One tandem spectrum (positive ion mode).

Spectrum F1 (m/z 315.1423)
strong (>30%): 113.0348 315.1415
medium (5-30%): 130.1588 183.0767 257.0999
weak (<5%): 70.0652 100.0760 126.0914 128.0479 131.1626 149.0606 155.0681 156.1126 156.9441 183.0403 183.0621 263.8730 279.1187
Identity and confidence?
The ion is C13H24NaO7+. This ion alone may not settle the call. It comes off at 2.6 min.

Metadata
Source given for the study: Cyanobacteria
Mass spectrometer: Q Exactive
Study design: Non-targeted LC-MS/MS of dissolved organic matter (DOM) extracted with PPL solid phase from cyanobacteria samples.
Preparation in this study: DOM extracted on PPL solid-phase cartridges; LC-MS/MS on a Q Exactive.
Material: dissolved organic matter PPL extract
Extract: PPL solid phase extraction
Data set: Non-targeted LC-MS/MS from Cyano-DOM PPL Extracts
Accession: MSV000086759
